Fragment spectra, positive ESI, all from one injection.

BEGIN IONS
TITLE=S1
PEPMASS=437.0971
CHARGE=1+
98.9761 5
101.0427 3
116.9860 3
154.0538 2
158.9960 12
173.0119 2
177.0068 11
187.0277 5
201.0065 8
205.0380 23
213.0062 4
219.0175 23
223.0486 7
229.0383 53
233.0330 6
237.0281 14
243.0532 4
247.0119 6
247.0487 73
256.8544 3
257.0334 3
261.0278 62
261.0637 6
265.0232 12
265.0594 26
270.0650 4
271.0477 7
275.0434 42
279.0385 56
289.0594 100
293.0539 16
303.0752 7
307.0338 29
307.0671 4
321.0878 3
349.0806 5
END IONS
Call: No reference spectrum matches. Formula candidates: C15H22N2O11P+ (100% of fragment height). RT 3.8 min.

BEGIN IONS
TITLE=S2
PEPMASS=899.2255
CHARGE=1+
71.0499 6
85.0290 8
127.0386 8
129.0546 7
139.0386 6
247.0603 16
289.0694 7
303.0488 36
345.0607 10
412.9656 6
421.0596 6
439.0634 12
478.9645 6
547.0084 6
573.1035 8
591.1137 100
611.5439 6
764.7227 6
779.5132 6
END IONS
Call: C42H43O22+; most likely C42H42O22 as [M+H]+. No structure assigned. Class: Flavonoids. RT 3.7 min.
Candidates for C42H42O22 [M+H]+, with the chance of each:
CC1OC(OCC2OC(Oc3c(-c4ccc(O)c(O)c4)oc4c(C5c6c(O)cc(O)cc6OC(c6ccc(O)c(O)c6)C5O)c(O)cc(O)c4c3=O)C(O)C(O)C2O)C(O)C(O)C1O (in silico) 0.10
none of these 0.90

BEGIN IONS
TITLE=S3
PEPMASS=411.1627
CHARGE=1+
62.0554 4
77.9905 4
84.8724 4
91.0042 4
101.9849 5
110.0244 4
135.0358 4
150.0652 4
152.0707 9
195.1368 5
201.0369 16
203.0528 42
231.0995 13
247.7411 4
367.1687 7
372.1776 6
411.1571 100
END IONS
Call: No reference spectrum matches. No confident formula. Neutral losses: C6H12O6 to 231.0995. By mass alone: 152.0707 C8H10NO2+, 110.0244 C5H4NO2+. RT 4.1 min.

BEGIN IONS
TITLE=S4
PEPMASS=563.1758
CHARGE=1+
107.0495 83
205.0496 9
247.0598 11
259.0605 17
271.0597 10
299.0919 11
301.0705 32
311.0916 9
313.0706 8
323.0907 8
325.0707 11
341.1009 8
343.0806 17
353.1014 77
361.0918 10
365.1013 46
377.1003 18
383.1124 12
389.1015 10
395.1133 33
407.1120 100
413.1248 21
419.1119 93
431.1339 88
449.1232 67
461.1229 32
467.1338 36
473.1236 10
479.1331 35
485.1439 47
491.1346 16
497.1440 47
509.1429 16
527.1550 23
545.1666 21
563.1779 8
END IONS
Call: Composition C27H31O13+; not identified further. RT 4.4 min.

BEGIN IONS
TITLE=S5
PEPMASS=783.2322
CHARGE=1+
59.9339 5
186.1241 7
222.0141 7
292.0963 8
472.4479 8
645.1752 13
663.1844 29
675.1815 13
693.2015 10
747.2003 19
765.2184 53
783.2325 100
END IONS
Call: Composition C33H44NaO20+; not identified further. This scan alone may not settle the call. RT 3.8 min.

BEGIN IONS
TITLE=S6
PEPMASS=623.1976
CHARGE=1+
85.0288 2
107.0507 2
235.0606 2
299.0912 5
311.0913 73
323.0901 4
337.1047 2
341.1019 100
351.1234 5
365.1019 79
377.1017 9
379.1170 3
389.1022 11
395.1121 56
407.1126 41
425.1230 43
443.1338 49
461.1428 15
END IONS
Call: [M+H]+ of C29H34O15; a weak lead is COc1ccc(-c2cc(=O)c3c(O)c(C4OC(CO)C(O)C(O)C4OC4OC(CO)C(O)C(O)C4O)c(OC)cc3o2)cc1 or something close to it. Class: Flavonoids. RT 4.3 min.

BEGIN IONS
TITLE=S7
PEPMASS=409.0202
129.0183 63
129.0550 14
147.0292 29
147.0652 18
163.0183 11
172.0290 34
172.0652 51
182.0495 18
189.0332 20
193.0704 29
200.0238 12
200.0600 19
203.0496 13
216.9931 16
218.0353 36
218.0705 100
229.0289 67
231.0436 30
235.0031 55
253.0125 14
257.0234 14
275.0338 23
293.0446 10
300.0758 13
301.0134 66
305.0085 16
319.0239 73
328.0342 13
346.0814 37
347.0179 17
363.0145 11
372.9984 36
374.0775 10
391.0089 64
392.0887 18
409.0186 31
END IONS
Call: Reads as metal adduct ion. RT 2.2 min.

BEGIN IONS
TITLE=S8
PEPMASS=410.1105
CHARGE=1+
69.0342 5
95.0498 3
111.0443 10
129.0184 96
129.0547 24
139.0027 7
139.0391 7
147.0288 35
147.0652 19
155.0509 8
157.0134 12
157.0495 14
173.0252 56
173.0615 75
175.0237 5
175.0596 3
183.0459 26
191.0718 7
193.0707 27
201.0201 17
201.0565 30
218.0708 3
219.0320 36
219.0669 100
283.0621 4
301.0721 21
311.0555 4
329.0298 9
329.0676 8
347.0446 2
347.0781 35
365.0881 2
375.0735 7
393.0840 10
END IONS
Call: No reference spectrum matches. No confident formula. By mass alone: 157.0134 C6H5O5+, 139.0391 C7H7O3+, 129.0547 C6H9O3+, 129.0184 C5H5O4+, 111.0443 C6H7O2+. RT 2.2 min.

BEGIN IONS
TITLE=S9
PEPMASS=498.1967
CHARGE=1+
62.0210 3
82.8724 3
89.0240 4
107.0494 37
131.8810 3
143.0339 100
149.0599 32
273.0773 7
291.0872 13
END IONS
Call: Tentative composition C23H32NO11+. RT 4.2 min.

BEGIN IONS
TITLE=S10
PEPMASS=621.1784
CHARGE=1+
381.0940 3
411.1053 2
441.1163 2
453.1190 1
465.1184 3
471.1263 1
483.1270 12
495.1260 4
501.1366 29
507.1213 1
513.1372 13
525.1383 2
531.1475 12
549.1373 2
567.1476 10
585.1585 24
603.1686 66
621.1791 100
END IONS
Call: Tentatively Phloretin + C-Hex, C-Hex, O=C(CCc1ccc(O)cc1)c1c(O)c(C2OC(CO)C(O)C(O)C2O)c(O)c(C2OC(CO)C(O)C(O)C2O)c1O (C27H34O15, [M+Na]+). Class: Linear 1,3-diarylpropanoids. RT 4.4 min.
Candidates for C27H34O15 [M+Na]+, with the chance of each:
Phloretin + C-Hex, C-Hex, O=C(CCc1ccc(O)cc1)c1c(O)c(C2OC(CO)C(O)C(O)C2O)c(O)c(C2OC(CO)C(O)C(O)C2O)c1O 0.51
O=C(CCc1cc(C2OC(CO)C(O)C(O)C2O)c(O)c(C2OC(CO)C(O)C(O)C2O)c1)c1c(O)cc(O)cc1O 0.08
O=C(CCc1ccc(O)c(C2OC(CO)C(O)C(O)C2O)c1C1OC(CO)C(O)C(O)C1O)c1c(O)cc(O)cc1O 0.06
O=C(CCc1cccc(O)c1)c1c(O)c(C2OC(CO)C(O)C(O)C2O)c(O)c(C2OC(CO)C(O)C(O)C2O)c1O (in silico) 0.05
none of these 0.30

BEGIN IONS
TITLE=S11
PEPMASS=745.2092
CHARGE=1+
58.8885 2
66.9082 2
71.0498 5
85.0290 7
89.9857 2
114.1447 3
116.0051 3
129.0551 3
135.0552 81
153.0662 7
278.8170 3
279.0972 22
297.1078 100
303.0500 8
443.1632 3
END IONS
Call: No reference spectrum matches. No confident formula. By mass alone: 153.0662 C7H9N2O2+, 135.0552 C7H7N2O+, 85.0290 C4H5O2+, 71.0498 C4H7O+. RT 4.0 min.

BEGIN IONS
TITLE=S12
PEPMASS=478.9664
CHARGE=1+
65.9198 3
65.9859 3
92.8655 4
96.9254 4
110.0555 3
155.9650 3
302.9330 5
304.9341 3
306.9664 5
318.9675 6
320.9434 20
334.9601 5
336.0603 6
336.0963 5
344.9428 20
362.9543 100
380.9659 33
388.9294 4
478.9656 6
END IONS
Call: Reads as inorganic or metal-containing ion. RT 2.2 min.

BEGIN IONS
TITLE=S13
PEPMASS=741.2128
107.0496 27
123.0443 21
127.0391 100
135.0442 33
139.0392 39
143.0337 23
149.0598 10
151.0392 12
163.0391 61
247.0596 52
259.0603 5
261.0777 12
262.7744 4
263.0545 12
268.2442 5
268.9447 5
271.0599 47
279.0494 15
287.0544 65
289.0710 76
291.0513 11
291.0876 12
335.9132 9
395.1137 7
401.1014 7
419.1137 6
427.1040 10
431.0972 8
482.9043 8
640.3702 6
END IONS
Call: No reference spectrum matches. No confident formula. By mass alone: 139.0392 C7H7O3+, 127.0391 C6H7O3+, 123.0443 C7H7O2+, 107.0496 C7H7O+. RT 4.2 min.

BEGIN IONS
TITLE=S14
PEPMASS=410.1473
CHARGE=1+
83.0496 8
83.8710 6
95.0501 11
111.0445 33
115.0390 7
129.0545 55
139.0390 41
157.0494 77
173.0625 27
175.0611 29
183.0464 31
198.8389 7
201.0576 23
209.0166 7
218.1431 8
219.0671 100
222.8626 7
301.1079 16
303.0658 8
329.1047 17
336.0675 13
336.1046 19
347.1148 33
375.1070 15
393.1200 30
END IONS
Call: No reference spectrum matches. No confident formula. By mass alone: 139.0390 C7H7O3+, 129.0545 C6H9O3+, 115.0390 C5H7O3+, 111.0445 C6H7O2+, 83.0496 C5H7O+. RT 1.9 min.

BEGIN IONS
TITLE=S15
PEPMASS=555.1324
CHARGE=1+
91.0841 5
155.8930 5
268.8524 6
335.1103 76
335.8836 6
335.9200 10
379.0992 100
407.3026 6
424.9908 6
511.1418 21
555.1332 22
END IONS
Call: Tentative composition C22H28NaO15+. RT 4.1 min.

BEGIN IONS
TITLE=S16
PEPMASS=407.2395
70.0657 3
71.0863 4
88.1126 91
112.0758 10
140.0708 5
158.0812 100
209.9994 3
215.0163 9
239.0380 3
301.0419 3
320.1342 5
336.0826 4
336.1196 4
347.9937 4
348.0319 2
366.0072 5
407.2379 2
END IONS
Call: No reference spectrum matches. Formula candidates: C18H35N2O8+ (62% of fragment height). By mass alone: 158.0812 C7H12NO3+, 140.0708 C7H10NO2+, 112.0758 C6H10NO+, 88.1126 C5H14N+. RT 2.0 min.

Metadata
Organism or sample type: Echeveria pulvinata var. leucotricha
MS platform: Orbitrap Fusion
Setting: botanical garden, adult live plants
Material: leaf
Title: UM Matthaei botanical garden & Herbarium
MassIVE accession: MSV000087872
